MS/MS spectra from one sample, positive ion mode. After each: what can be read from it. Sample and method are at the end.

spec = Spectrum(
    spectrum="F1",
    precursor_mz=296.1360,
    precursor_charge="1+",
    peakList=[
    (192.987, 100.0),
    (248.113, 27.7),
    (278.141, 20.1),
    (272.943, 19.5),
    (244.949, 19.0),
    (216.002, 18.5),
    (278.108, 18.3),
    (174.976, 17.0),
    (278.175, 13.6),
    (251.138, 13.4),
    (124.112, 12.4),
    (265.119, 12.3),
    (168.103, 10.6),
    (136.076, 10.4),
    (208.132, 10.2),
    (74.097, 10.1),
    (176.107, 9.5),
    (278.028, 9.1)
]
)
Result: Fragments with one fitting formula: 168.103 C9H14NO2+, 136.076 C8H10NO+, 74.097 C4H12N+. No formula scored well. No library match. tR 0.8 min.

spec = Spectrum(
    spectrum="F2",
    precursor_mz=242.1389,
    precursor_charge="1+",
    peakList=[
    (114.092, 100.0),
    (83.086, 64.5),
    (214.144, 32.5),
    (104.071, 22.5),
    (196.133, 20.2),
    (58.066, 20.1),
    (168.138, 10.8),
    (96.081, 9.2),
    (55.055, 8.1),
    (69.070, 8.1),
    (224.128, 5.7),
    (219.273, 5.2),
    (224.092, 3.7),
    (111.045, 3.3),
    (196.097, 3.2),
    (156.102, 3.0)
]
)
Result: Composition C12H20NO4+; not identified further. A better scan would help confirm this. tR 2.4 min.
Peak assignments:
55.055 C4H7+
58.066 C3H8N+
69.070 C5H9+
83.086 C6H11+
96.081 C6H10N+
104.071 C4H10NO2+
114.092 C6H12NO+
168.138 C10H18NO+
196.133 C11H18NO2+
214.144 C11H20NO3+
224.128 C12H18NO3+

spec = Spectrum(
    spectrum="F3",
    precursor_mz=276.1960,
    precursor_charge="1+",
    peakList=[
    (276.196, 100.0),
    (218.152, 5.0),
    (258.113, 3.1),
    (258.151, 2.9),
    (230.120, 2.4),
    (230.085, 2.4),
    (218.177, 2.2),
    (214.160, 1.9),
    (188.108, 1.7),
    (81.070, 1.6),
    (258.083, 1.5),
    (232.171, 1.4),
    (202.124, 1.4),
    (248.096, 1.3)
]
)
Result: Ion formula probably C17H26NO2+. This spectrum alone may not be enough to confirm it. tR 2.9 min.

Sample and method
Source given for the study: environmental samples
MS platform: Q Exactive HF
Study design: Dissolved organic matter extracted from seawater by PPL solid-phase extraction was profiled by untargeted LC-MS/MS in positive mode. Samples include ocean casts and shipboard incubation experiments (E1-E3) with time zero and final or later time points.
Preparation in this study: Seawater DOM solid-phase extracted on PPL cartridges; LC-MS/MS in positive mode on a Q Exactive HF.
Extract: PPL solid-phase extraction
Setting: ocean cast 12
Method: LC-MS/MS positive mode, Q Exactive HF
Material: seawater dissolved organic matter
Study: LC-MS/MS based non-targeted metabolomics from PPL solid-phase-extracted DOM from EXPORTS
Keywords: DOM, LC-MS/MS
MassIVE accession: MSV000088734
